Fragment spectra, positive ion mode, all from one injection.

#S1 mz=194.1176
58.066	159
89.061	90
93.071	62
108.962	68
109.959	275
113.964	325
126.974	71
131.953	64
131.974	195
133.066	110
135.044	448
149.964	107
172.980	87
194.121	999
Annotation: Neutral losses: C3H9N to 135.044. By mass alone: 93.071 C7H9+, 89.061 C4H9O2+, 58.066 C3H8N+. Retention time: 3.5 min.

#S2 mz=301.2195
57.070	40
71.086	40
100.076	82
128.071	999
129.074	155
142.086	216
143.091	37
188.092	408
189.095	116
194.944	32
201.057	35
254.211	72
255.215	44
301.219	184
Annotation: Ion C16H30NO4+, likely [M+H]+ of C16H29NO4; structure open. Class: Carboxylic acids and derivatives. What was isolated is the M+1 isotope of that ion. Estimated probability 0.83. Retention time: 3.6 min.

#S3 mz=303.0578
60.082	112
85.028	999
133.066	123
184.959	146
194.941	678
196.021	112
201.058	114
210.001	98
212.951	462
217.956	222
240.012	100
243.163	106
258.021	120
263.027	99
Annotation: Reads as inorganic or metal-containing ion. A better scan would help confirm this. Estimated probability 0.78. Retention time: 3.5 min.

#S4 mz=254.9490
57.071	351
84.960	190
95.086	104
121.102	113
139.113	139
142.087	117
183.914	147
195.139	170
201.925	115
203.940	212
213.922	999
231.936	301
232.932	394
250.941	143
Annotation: Likely iron adduct ion: FeC4H9NO6S+. A better scan would help confirm this. Estimated probability 0.73. Retention time: 3.6 min.

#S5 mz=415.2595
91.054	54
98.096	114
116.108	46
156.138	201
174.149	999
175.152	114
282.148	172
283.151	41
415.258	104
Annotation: By mass alone: 98.096 C6H12N+, 91.054 C7H7+. Retention time: 3.6 min.

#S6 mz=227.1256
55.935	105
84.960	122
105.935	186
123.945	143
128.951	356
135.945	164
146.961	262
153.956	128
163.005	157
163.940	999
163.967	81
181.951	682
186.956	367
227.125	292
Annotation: Reads as inorganic or metal-containing ion. Estimated probability 0.80. Retention time: 3.6 min.

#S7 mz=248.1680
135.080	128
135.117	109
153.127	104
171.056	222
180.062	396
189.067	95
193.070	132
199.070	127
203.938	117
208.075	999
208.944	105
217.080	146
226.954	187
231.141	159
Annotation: Neutral losses: NH3 to 231.141. Retention time: 3.3 min.

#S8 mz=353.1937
86.097	50
123.118	60	C9H15+
134.999	54
184.076	213
189.057	135
197.081	999	C10H13O4+
198.088	140	C10H14O4+•
230.142	60
251.012	50
264.269	79
274.117	41
274.149	161
308.902	68
318.932	39
Annotation: Ion formula probably C19H29O6+. A better scan would help confirm this. Estimated probability 0.60. Retention time: 3.4 min.

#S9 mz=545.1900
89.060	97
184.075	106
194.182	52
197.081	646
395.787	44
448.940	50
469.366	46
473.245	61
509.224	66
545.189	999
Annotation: Ranked ion formulas (unconfirmed): C28H30N2NaO8+, score 0.11. By mass alone: 89.060 C4H9O2+. Retention time: 3.4 min.

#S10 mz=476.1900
69.070	162	C5H9+
84.081	152	C5H10N+
86.096	307	C5H12N+
112.076	884	C6H10NO+
132.045	144	C8H6NO+
169.065	281	C12H9O+
187.075	187	C12H11O2+
197.060	126	C13H9O2+
201.055	126	C12H9O3+
215.070	999	C13H11O3+
216.074	162
300.158	830	C18H22NO3+
301.161	190
431.115	160
Annotation: Ion C24H30NO9+, likely [M+H]+ of C24H29NO9; structure open. Estimated probability 0.82. Retention time: 3.4 min.

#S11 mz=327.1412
101.964	63
112.954	62
121.062	999	C6H10NaO+
123.042	656	C5H8NaO2+
137.058	992	C6H10NaO2+
150.948	67
164.083	278	C10H12O2+•
197.078	706	C8H14NaO4+
244.016	63
263.905	701
264.908	86
281.920	81
286.925	126
327.146	288
Annotation: Ion formula probably C14H24NaO7+. Estimated probability 0.57. Retention time: 3.5 min.

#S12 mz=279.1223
55.935	47
91.055	42	C7H7+
108.045	86
124.088	141
149.024	206	C8H5O3+
156.014	140
179.070	999	C10H11O3+
180.075	89
204.044	333
205.089	129
213.926	127
214.923	191
215.922	58
237.116	112
Annotation: Ion C15H19O5+, likely [M+H]+ of C15H18O5; structure open. Estimated probability 0.78. Retention time: 3.6 min.

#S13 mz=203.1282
55.055	205	C4H7+
60.045	368
83.086	295	C6H11+
84.960	214
97.101	821	C7H13+
107.086	335	C8H11+
125.096	999	C8H13O+
128.952	146
135.081	217	C9H11O+
139.982	236
146.963	172
153.091	164	C9H13O2+
163.942	188
203.128	328	precursor
Annotation: Tentatively Sebacic acid, O=C(O)CCCCCCCCC(=O)O or a related isomer (C10H18O4, [M+H]+). Estimated probability 0.65. Retention time: 3.4 min.
Ranked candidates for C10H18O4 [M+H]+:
- COC(=O)CCCCCCCC(=O)O, p=0.30
- Sebacic acid, O=C(O)CCCCCCCCC(=O)O, p=0.15
- other, p=0.55

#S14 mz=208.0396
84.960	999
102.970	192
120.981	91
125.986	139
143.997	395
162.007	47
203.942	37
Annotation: Likely calcium adduct ion: CaC7H10N3O2+. Estimated probability 0.80. Retention time: 3.4 min.

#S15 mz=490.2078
69.070	92	C5H9+
84.081	84	C5H10N+
86.097	119	C5H12N+
112.076	584	C6H10NO+
113.080	44
163.075	47	C10H11O2+
164.109	56
169.065	260	C12H9O+
197.060	141	C13H9O2+
201.091	136	C13H13O2+
229.086	999	C14H13O3+
230.089	175
314.174	568	C19H24NO3+
315.177	141
Annotation: Ion C25H32NO9+, likely [M+H]+ of C25H31NO9; structure open. Class: Organooxygen compounds. Estimated probability 0.89. Retention time: 3.5 min.
Ranked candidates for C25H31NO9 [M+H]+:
- COc1cc(C=CC=CC=CC(=O)N2CCCCC2)ccc1OC1OC(C(=O)O)C(O)C(O)C1O (in silico), p=0.15
- other, p=0.85

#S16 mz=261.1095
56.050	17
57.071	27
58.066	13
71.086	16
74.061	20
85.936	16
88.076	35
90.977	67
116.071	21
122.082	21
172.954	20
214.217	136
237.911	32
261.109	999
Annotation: Reads as inorganic or metal-containing ion. A better scan would help confirm this. Estimated probability 0.78. Retention time: 3.6 min.

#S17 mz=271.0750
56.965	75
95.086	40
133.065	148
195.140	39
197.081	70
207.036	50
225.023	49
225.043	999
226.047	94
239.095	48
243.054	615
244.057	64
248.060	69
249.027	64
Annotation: Reads as siloxane background ion. Estimated probability 0.95. Retention time: 3.5 min.

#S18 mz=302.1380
84.081	38
85.028	340	C4H5O2+
102.092	38
135.046	83
143.051	53
166.946	79
184.959	52
191.109	55
194.941	374
201.055	999	C12H9O3+
202.058	168
212.951	270
217.956	114
302.138	401	precursor
Annotation: Ion formula probably C17H20NO4+. Class: Benzodioxoles. Estimated probability 0.74. Retention time: 3.4 min.

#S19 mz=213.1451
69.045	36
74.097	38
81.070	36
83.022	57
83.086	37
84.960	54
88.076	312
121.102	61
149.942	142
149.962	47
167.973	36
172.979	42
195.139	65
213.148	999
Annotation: Ion formula probably C10H22NaO3+. This ion alone may not settle the call. Retention time: 3.4 min.

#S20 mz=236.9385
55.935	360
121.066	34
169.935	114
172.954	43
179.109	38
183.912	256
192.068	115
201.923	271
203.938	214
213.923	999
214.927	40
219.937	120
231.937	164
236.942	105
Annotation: Reads as inorganic or metal-containing ion. Estimated probability 0.80. Retention time: 3.5 min.

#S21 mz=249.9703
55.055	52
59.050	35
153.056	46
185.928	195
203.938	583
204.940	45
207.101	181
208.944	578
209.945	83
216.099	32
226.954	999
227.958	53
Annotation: Reads as inorganic or metal-containing ion. Estimated probability 0.80. Retention time: 3.4 min.

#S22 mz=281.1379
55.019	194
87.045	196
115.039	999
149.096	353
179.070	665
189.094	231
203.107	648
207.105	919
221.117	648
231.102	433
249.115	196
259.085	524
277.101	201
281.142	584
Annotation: Neutral losses: C2H4O2 to 221.117, C5H8O4 to 149.096. By mass alone: 115.039 C5H7O3+, 87.045 C4H7O2+, 55.019 C3H3O+. Retention time: 3.4 min.

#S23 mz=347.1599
85.028	181	C4H5O2+
96.044	166	C5H6NO+
115.039	428	C5H7O3+
136.076	166	C8H10NO+
174.091	487	C11H12NO+
188.071	153	C11H10NO2+
190.086	147	C11H12NO2+
191.081	999	C10H11N2O2+
212.092	143	C10H14NO4+
215.118	276	C13H15N2O+
216.102	446	C13H14NO2+
231.113	340	C13H15N2O2+
269.128	156	C16H17N2O2+
329.149	248	C18H21N2O4+
Annotation: Ion formula probably C18H23N2O5+. Estimated probability 0.75. Retention time: 3.4 min.

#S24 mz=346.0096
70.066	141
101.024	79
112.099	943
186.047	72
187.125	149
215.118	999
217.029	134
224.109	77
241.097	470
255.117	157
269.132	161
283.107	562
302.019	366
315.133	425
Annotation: Neutral losses: CO2 to 302.019. By mass alone: 101.024 C4H5O3+, 70.066 C4H8N+. Retention time: 3.4 min.

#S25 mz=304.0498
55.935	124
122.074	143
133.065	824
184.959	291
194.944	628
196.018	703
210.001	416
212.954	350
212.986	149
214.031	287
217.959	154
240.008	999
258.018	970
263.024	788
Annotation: Neutral losses: C3H9NO2 to 212.986. Retention time: 3.5 min.

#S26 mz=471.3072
62.060	41	C2H8NO+
81.070	42	C6H9+
84.081	40
102.091	999	C5H12NO+
103.095	52
123.117	153	C9H15+
128.107	34
184.170	35
471.306	233	precursor
Annotation: Ion formula probably C24H43N2O7+. Estimated probability 0.80. Retention time: 3.6 min.

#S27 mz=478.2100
86.097	155	C5H12N+
89.060	35
112.076	77	C6H10NO+
123.045	79
302.142	48	C10H24NO9+
302.174	999	C18H24NO3+
303.183	256	C18H25NO3+•
Annotation: Ion formula probably C24H32NO9+. Estimated probability 0.79. Retention time: 3.5 min.

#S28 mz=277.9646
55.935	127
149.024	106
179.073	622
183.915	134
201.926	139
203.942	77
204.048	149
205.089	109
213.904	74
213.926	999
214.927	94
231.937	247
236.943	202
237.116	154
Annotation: Reads as inorganic or metal-containing ion. Estimated probability 0.80. Retention time: 3.6 min.

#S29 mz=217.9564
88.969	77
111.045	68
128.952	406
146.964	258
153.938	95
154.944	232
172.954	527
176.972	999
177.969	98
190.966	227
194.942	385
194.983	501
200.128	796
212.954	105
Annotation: Reads as inorganic or metal-containing ion. Estimated probability 0.80. Retention time: 3.5 min.

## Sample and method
Source: Homo sapiens
Instrument: Q Exactive
Preparation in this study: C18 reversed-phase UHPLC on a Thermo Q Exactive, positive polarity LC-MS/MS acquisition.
Method: C18 RP-UHPLC, positive mode, Q Exactive
Material: blood plasma
Project: ONR HumanStudy
